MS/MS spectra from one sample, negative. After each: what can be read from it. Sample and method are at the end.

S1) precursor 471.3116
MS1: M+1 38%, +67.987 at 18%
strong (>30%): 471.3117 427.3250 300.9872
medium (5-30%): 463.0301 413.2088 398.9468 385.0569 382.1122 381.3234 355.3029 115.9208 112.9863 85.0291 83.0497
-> No formula scored well. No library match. Retention time: 607 s. Energy setting: 40.

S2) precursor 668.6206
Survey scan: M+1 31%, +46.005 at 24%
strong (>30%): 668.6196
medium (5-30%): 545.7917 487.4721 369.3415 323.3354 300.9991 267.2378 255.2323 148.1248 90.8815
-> Tentative composition C41H82NO5-. Retention time: 604 s. Energy setting: 40.

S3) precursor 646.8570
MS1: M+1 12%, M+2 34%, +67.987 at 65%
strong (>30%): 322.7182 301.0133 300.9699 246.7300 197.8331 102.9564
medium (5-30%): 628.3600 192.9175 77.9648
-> Reads as inorganic or metal-containing ion. Retention time: 608 s. Energy setting: 40.

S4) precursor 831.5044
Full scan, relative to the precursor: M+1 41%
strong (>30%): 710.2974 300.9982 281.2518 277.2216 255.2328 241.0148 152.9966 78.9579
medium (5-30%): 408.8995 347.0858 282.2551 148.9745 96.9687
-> Likely formula C43H77O13P ([M-H]-, ion C43H76O13P-). Retention time: 607 s. Energy setting: 40.

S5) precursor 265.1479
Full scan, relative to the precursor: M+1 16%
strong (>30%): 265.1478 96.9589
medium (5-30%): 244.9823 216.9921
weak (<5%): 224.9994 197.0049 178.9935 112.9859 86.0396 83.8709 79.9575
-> [M-H]- of C12H26O4S; probably Dodecyl sulfate, CCCCCCCCCCCCOS(=O)(=O)O or a near isomer. Class: Organic sulfuric acids and derivatives. Retention time: 603 s. Energy setting: 40.
Ranked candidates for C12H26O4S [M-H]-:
- Dodecyl sulfate, CCCCCCCCCCCCOS(=O)(=O)O (0.89)
- something else (0.11)
Peaks:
- m/z 265.1478 precursor
- m/z 96.9589 HO4S-

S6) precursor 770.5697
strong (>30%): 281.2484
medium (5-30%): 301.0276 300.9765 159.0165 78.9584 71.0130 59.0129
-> Tentative composition C43H81NO8P-. The spectrum may be mixed. Retention time: 604 s. Energy setting: 40.

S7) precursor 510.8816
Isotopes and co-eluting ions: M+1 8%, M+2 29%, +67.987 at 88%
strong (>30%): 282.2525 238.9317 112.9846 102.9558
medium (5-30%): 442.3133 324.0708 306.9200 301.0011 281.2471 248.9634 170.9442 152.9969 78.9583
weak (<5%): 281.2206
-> Reads as inorganic or metal-containing ion. Retention time: 607 s. Energy setting: 40.

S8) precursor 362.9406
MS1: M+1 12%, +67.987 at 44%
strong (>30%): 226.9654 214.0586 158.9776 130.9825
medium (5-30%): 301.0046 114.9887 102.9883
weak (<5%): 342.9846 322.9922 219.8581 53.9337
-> Reads as inorganic or metal-containing ion. Retention time: 606 s. Energy setting: 40.

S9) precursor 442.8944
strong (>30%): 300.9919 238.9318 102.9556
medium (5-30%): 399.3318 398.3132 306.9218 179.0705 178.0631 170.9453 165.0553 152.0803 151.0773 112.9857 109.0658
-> No formula scored well. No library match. The spectrum may be mixed. Retention time: 607 s. Energy setting: 40.

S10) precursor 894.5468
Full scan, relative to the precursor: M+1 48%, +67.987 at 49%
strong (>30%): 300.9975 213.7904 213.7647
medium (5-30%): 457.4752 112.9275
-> Tentative composition C48H81NO12P-. A better scan would help confirm this. Some main peaks are unassigned, so the spectrum may be mixed. Retention time: 608 s. Energy setting: 40.

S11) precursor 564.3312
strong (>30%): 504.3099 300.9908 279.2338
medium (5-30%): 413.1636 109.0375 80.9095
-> Tentative composition C27H51NO9P-. Retention time: 606 s. Energy setting: 40.

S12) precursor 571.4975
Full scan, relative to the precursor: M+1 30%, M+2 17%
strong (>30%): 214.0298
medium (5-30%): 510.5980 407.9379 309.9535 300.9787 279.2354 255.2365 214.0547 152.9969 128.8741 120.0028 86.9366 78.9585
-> Tentative composition C34H68ClN2O2-. Another ion of the same compound would help confirm this. Retention time: 606 s. Energy setting: 40.

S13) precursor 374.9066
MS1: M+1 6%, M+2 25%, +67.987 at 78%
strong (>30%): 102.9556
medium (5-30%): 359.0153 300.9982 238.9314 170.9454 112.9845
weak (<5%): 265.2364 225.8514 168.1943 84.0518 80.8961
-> Probably not a sample metabolite as such: salt cluster ion, C5H5O10ClNa5-. A better scan would help confirm this. Retention time: 607 s. Energy setting: 40.

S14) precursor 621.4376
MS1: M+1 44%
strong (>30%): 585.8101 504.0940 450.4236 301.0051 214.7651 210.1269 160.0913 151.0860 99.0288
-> Composition C36H61O8-; not identified further. A better scan would help confirm this. Some main peaks are unassigned, so the spectrum may be mixed. Retention time: 604 s. Energy setting: 40.

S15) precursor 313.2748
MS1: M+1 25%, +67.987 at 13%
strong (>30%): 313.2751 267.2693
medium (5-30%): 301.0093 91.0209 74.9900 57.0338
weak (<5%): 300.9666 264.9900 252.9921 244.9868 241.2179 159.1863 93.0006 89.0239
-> No formula scored well. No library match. Retention time: 604 s. Energy setting: 40.

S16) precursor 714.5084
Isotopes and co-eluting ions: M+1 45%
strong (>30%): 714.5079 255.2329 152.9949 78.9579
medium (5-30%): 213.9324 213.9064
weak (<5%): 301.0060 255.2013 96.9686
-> Tentative composition C39H73NO8P-. A better scan would help confirm this. Retention time: 605 s. Energy setting: 40.

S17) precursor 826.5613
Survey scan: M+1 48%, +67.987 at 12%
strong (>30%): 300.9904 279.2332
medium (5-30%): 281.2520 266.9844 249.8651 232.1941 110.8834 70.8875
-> Tentative composition C45H81NO10P-. Retention time: 605 s. Energy setting: 40.

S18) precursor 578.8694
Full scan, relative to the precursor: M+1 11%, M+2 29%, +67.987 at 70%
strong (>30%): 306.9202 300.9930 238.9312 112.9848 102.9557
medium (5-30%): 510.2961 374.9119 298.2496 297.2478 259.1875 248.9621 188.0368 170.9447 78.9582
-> Reads as inorganic or metal-containing ion. Retention time: 608 s. Energy setting: 40.

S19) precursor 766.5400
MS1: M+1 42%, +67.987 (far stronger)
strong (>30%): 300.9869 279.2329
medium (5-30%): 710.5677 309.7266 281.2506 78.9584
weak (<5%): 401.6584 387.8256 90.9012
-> Composition C43H77NO8P-; not identified further. A better scan would help confirm this. Retention time: 606 s. Energy setting: 40.

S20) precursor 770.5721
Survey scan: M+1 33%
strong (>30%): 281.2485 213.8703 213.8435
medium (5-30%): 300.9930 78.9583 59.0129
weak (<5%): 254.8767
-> Tentative composition C43H81NO8P-. Retention time: 606 s. Energy setting: 40.

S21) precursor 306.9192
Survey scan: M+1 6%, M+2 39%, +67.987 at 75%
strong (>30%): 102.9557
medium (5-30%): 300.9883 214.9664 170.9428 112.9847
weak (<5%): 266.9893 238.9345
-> Reads as inorganic or metal-containing ion. Retention time: 607 s. Energy setting: 40.

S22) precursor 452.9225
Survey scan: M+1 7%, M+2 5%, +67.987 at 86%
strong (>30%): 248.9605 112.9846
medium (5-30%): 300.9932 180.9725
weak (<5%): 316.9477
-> Reads as inorganic or metal-containing ion. Retention time: 602 s. Energy setting: 40.

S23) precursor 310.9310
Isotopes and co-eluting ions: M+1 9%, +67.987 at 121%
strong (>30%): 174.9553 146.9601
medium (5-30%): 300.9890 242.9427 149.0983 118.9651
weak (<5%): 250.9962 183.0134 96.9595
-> Reads as inorganic or metal-containing ion. Retention time: 604 s. Energy setting: 40.

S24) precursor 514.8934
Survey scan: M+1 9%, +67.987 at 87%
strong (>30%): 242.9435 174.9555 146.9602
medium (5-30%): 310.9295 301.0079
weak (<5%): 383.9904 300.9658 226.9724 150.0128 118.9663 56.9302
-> Reads as inorganic or metal-containing ion. A better scan would help confirm this. Retention time: 605 s. Energy setting: 40.

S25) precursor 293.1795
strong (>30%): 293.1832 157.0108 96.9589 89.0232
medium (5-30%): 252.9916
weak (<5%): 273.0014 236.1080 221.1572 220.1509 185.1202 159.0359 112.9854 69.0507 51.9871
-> Candidate ion formulas, none certain: C14H29O4S- (59% of fragment height). Top candidate: [M-H]- of C14H30O4S. If C14H29O4S-: peaks explained: 221.1572 C11H25O2S-, 96.9589 HO4S-, 89.0232 C3H5O3-. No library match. The spectrum may be mixed. Retention time: 607 s. Energy setting: 40.

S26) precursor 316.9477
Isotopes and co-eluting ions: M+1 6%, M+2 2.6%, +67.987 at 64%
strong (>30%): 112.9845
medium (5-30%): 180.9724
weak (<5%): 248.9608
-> Probably not a sample metabolite as such: salt cluster ion, C5HO6F6Na2-. Retention time: 608 s. Energy setting: 40.

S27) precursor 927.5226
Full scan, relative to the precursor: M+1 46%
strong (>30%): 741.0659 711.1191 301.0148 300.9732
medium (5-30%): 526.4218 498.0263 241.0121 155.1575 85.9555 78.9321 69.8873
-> Likely the lipid PI 36:3 (C45H81O13P, [M-H+HCOONa]-). Another ion of the same compound would help confirm this. Retention time: 604 s. Energy setting: 40.
Peaks:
- m/z 300.9732 C10H6O9P-

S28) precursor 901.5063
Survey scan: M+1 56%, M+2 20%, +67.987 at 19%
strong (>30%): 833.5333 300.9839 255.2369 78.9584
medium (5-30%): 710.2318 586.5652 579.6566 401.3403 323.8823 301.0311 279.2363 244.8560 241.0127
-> Tentative composition C44H79NaO15P-. Another ion of the same compound would help confirm this. Retention time: 603 s. Energy setting: 40.

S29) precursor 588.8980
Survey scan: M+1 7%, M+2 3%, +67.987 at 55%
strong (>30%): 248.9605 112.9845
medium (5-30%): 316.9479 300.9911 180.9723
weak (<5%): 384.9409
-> Reads as inorganic or metal-containing ion. Retention time: 604 s. Energy setting: 40.

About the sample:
Organism or sample type: Triticum aestivum
MS platform: Thermo Q Exactive HF-X Orbitrap
Material: grain
Extract: 80% methanol
Strain: Zhengmai 7698
Method: negative polarity, C18
Sample: sample source: wheat grains; cultivar: ZM7698
Study: Comparative untargeted metabolomics analysis the wheat grains in cultivars zhengmai 7698 and zhoumai 22
Accession: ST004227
